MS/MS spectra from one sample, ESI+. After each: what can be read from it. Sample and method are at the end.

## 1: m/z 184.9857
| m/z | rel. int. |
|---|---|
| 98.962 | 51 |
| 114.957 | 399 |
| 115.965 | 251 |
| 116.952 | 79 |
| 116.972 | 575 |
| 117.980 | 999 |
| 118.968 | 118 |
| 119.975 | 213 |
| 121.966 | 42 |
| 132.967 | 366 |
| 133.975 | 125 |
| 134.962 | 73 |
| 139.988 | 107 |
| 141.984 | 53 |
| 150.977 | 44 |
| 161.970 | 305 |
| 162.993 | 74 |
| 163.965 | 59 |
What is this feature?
Likely inorganic or metal-containing ion. Confidence 0.80. It comes off at 7.2 min.

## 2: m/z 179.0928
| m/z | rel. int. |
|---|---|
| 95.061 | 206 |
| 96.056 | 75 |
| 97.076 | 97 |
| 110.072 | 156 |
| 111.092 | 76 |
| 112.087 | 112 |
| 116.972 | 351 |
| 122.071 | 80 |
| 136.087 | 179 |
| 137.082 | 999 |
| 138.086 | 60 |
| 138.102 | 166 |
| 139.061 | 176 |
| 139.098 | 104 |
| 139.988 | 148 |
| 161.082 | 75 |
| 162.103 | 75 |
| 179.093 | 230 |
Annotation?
Likely formula C8H10N4O ([M+H]+, ion C8H11N4O+). Confidence 0.83. It comes off at 7.2 min.
Annotated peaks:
- 95.061: C5H7N2+
- 96.056: C4H6N3+
- 97.076: C5H9N2+
- 110.072: C5H8N3+
- 111.092: C6H11N2+
- 112.087: C5H10N3+
- 122.071: C6H8N3+
- 136.087: C7H10N3+
- 137.082: C6H9N4+
- 139.061: C5H7N4O+
- 161.082: C8H9N4+
- 179.093: C8H11N4O+ precursor

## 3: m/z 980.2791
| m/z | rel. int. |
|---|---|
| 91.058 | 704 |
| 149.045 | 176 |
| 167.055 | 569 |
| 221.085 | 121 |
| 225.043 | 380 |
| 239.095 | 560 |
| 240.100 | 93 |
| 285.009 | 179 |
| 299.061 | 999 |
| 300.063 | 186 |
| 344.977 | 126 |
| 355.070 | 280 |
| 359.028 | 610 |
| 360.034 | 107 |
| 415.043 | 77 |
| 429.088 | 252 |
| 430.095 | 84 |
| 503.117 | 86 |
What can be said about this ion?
Likely siloxane background ion. Confidence 0.95. It comes off at 7.2 min.

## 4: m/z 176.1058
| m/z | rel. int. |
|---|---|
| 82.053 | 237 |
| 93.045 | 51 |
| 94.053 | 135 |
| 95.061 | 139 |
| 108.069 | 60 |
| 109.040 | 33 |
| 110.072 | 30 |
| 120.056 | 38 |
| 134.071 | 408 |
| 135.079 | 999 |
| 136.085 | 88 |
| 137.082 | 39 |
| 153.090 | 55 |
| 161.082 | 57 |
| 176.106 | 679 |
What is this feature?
Best ion formula, uncertain: C11H14NO+. A better scan would help confirm this. It comes off at 7.2 min.

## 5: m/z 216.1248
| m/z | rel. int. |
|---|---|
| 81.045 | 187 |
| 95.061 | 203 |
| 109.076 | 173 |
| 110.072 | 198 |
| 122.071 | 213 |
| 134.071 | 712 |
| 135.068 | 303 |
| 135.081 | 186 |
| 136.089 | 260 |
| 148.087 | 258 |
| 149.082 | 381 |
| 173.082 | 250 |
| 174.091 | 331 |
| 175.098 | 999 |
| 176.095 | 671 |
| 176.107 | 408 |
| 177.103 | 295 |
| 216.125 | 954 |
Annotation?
Ion formula C11H14N5+; adduct and structure open. A better scan would help confirm this. Confidence 0.90. It comes off at 7.2 min.
Annotated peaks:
- 81.045: C4H5N2+
- 95.061: C5H7N2+
- 109.076: C6H9N2+
- 110.072: C5H8N3+
- 122.071: C6H8N3+
- 134.071: C7H8N3+
- 148.087: C8H10N3+
- 149.082: C7H9N4+
- 173.082: C9H9N4+
- 174.091: C9H10N4+•
- 175.098: C9H11N4+
- 216.125: C11H14N5+ precursor

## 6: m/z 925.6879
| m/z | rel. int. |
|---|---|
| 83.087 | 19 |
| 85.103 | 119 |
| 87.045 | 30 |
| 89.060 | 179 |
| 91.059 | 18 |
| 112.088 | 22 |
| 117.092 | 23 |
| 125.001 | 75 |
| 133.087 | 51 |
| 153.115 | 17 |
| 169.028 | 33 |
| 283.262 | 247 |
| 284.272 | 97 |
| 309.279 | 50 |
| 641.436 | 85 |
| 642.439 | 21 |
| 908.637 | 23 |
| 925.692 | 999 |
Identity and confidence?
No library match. No formula scored well. Low-mass fragments fit 117.092 C6H13O2+, 89.060 C4H9O2+, 87.045 C4H7O2+. It comes off at 7.2 min.

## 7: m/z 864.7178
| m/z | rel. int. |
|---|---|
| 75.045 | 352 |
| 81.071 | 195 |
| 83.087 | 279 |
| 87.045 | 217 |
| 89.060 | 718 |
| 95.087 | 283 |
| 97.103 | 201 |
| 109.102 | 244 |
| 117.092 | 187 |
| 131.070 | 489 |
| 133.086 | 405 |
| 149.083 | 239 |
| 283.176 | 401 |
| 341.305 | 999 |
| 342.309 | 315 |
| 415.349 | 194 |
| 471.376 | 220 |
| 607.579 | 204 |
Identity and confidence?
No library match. No formula scored well. Low-mass fragments fit 89.060 C4H9O2+, 75.045 C3H7O2+. It comes off at 7.2 min.

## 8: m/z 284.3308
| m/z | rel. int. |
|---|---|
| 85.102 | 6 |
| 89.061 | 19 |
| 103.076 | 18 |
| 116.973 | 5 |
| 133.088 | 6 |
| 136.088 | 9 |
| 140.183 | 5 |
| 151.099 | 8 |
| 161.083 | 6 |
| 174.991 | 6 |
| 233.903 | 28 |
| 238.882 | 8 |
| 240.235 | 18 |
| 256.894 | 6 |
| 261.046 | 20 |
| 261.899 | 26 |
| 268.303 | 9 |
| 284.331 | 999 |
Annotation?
Best ion formula, uncertain: C19H42N+. A better scan would help confirm this. It comes off at 7.3 min.

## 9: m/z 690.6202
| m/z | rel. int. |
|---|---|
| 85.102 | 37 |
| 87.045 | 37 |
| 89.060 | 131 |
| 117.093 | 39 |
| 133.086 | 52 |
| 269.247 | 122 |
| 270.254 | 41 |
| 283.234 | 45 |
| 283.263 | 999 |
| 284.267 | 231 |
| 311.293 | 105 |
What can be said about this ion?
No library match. Candidate ion formulas, none certain: C40H84NO7+ 0.12. Low-mass fragments fit 89.060 C4H9O2+. It comes off at 7.3 min.

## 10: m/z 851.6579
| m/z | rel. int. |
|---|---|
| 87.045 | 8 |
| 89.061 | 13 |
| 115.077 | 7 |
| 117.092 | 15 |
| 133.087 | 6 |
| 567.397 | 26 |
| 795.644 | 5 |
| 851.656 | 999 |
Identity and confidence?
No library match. No formula scored well. Low-mass fragments fit 89.061 C4H9O2+. It comes off at 7.3 min.

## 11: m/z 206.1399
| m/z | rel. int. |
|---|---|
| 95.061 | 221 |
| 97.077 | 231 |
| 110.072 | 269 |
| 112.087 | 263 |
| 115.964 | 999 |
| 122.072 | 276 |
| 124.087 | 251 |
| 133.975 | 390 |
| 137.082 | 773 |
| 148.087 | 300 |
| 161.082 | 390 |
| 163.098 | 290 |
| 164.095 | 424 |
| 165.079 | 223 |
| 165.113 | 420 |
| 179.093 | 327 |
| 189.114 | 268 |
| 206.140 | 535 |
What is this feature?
Best ion formula, uncertain: C10H16N5+. Confidence 0.68. It comes off at 7.3 min.
Annotated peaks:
- 95.061: C5H7N2+
- 97.077: C5H9N2+
- 110.072: C5H8N3+
- 112.087: C5H10N3+
- 122.072: C6H8N3+
- 124.087: C6H10N3+
- 137.082: C6H9N4+
- 148.087: C8H10N3+
- 161.082: C8H9N4+
- 163.098: C8H11N4+
- 165.113: C8H13N4+
- 189.114: C10H13N4+
- 206.140: C10H16N5+ precursor

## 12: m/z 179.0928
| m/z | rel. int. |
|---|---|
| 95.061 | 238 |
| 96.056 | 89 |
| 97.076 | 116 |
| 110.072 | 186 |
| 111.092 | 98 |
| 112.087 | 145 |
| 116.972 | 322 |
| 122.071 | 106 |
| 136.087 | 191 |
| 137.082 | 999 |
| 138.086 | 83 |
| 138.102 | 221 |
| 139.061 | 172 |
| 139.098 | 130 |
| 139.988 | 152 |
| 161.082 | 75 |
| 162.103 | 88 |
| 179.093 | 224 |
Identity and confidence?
Likely formula C8H10N4O ([M+H]+, ion C8H11N4O+). Confidence 0.83. It comes off at 7.3 min.
Annotated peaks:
- 95.061: C5H7N2+
- 96.056: C4H6N3+
- 97.076: C5H9N2+
- 110.072: C5H8N3+
- 111.092: C6H11N2+
- 112.087: C5H10N3+
- 122.071: C6H8N3+
- 136.087: C7H10N3+
- 137.082: C6H9N4+
- 139.061: C5H7N4O+
- 161.082: C8H9N4+
- 179.093: C8H11N4O+ precursor

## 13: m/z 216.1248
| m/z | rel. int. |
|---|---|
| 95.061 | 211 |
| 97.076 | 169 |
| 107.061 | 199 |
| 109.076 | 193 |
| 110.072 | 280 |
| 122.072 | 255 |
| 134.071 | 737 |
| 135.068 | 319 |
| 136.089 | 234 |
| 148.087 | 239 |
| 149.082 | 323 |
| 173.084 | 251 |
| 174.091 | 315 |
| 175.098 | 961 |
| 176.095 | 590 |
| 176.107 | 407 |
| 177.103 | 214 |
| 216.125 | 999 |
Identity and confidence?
Ion formula C11H14N5+; adduct and structure open. A better scan would help confirm this. Confidence 0.92. It comes off at 7.3 min.
Annotated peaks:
- 95.061: C5H7N2+
- 97.076: C5H9N2+
- 107.061: C6H7N2+
- 109.076: C6H9N2+
- 110.072: C5H8N3+
- 122.072: C6H8N3+
- 134.071: C7H8N3+
- 148.087: C8H10N3+
- 149.082: C7H9N4+
- 174.091: C9H10N4+•
- 175.098: C9H11N4+
- 216.125: C11H14N5+ precursor

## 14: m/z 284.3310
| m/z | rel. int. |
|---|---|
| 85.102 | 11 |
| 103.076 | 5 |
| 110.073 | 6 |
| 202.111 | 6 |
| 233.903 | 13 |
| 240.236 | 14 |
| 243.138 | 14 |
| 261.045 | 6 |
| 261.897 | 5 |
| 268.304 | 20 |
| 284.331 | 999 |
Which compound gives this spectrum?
Ion formula C19H42N+; adduct and structure open. A better scan would help confirm this. It comes off at 7.4 min.

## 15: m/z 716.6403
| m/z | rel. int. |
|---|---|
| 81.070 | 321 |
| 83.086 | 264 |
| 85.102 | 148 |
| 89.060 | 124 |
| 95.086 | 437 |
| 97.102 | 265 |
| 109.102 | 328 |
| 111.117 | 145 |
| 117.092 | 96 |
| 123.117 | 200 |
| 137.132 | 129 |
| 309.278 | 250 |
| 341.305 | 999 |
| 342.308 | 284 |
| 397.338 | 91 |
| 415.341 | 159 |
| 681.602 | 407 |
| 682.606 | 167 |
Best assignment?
Best ion formula, uncertain: C42H86NO7+. It comes off at 7.4 min.
Annotated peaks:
- 81.070: C6H9+
- 83.086: C6H11+
- 85.102: C6H13+
- 95.086: C7H11+
- 97.102: C7H13+
- 109.102: C8H13+
- 111.117: C8H15+
- 123.117: C9H15+
- 137.132: C10H17+
- 309.278: C20H37O2+
- 341.305: C21H41O3+
- 415.341: C24H47O5+
- 681.602: C42H81O6+

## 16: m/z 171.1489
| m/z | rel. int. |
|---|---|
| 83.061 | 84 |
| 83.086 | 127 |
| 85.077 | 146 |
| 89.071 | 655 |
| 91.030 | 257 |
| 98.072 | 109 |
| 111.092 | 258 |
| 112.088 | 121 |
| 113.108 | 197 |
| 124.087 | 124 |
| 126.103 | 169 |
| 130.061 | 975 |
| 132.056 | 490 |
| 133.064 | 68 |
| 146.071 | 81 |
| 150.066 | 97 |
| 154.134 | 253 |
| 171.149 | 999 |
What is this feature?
Best ion formula, uncertain: C9H19N2O+. A better scan would help confirm this. It comes off at 7.4 min.

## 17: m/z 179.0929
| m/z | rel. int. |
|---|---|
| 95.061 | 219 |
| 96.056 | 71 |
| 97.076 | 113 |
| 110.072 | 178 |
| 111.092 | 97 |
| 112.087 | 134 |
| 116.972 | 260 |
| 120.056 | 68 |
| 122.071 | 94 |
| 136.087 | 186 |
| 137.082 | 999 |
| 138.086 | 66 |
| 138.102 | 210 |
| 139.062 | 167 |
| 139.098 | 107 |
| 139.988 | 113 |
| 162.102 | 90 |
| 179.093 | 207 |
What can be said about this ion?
Likely formula C8H10N4O ([M+H]+, ion C8H11N4O+). Confidence 0.83. It comes off at 7.4 min.
Annotated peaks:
- 95.061: C5H7N2+
- 96.056: C4H6N3+
- 97.076: C5H9N2+
- 110.072: C5H8N3+
- 111.092: C6H11N2+
- 112.087: C5H10N3+
- 120.056: C6H6N3+
- 122.071: C6H8N3+
- 136.087: C7H10N3+
- 137.082: C6H9N4+
- 139.062: C5H7N4O+
- 179.093: C8H11N4O+ precursor

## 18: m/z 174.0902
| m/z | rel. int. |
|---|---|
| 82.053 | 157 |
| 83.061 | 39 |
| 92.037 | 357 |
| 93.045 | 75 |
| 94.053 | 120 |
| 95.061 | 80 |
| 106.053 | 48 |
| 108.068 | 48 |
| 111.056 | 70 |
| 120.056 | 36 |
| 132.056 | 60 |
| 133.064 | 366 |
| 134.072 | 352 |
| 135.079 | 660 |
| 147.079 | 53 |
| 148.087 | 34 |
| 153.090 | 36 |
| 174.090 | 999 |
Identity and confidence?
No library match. No formula scored well. It comes off at 7.4 min.

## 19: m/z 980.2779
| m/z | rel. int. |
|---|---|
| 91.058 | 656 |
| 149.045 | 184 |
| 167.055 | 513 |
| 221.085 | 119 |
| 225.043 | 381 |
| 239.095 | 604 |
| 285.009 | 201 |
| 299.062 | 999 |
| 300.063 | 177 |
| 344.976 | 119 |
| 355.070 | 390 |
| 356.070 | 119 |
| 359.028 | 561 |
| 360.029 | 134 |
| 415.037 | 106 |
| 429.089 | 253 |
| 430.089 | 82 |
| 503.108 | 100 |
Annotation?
Likely siloxane background ion. Confidence 0.95. It comes off at 7.4 min.

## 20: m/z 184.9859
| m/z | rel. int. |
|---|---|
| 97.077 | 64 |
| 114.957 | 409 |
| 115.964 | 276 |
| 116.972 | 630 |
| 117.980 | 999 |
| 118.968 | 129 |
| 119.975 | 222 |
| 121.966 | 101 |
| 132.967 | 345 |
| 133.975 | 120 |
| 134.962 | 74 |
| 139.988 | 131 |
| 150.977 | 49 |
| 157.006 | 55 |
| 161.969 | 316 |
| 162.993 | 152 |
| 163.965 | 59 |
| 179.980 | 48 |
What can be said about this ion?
Likely inorganic or metal-containing ion. Confidence 0.80. It comes off at 7.4 min.

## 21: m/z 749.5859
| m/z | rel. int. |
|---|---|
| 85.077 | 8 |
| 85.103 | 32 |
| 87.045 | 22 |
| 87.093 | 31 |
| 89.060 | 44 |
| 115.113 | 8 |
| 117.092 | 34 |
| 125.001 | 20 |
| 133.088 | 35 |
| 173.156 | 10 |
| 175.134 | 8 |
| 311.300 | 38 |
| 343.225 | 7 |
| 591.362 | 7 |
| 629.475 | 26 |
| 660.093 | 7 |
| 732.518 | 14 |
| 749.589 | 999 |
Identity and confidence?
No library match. No formula scored well. Low-mass fragments fit 89.060 C4H9O2+, 87.045 C4H7O2+, 85.077 C4H9N2+. It comes off at 7.4 min.

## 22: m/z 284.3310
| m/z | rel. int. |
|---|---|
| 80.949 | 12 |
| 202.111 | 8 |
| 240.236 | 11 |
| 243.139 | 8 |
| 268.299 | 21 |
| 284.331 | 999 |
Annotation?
Ion formula C19H42N+; adduct and structure open. It comes off at 7.5 min.

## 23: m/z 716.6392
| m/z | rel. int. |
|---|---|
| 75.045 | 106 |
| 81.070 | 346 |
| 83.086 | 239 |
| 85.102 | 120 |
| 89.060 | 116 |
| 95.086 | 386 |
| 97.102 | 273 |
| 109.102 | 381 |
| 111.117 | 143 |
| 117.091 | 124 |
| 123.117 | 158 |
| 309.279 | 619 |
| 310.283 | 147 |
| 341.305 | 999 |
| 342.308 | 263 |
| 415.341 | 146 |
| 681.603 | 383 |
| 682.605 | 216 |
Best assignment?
Best ion formula, uncertain: C42H86NO7+. It comes off at 7.5 min.
Annotated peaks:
- 75.045: C3H7O2+
- 81.070: C6H9+
- 83.086: C6H11+
- 85.102: C6H13+
- 95.086: C7H11+
- 97.102: C7H13+
- 109.102: C8H13+
- 111.117: C8H15+
- 117.091: C6H13O2+
- 123.117: C9H15+
- 309.279: C20H37O2+
- 341.305: C21H41O3+
- 415.341: C24H47O5+
- 681.603: C42H81O6+

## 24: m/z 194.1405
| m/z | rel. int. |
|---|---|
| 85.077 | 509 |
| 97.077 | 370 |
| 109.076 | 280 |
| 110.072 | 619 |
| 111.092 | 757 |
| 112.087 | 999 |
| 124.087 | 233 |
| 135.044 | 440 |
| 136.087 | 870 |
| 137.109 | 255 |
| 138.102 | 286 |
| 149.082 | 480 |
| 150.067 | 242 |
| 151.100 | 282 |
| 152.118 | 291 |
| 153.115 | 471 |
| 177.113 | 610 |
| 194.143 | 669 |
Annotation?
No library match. Candidate ion formulas, none certain: C9H16N5+ 0.82. If right, neutral C9H15N5, [M+H]+. Assuming C9H16N5+: main product ions: 152.118 C8H14N3+, 149.082 C7H9N4+, 138.102 C7H12N3+, 136.087 C7H10N3+, 124.087 C6H10N3+, 112.087 C5H10N3+, 111.092 C6H11N2+, 110.072 C5H8N3+, 109.076 C6H9N2+, 97.077 C5H9N2+, 85.077 C4H9N2+. Neutral losses: C2H7N to 149.082. It comes off at 7.5 min.

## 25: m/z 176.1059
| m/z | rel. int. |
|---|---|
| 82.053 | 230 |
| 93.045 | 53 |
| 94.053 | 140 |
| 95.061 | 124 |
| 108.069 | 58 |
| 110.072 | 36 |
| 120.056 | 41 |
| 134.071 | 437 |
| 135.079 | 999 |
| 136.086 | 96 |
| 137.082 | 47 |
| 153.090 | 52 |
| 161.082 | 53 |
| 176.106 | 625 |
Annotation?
Best ion formula, uncertain: C11H14NO+. A better scan would help confirm this. It comes off at 7.5 min.

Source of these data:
Listed for the study as a whole: Homo sapiens, environmental samples
MS platform: Orbitrap (Q-Exactive)
Study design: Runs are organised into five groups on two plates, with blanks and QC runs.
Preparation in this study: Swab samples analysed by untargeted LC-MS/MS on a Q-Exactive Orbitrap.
Sample: material: swab
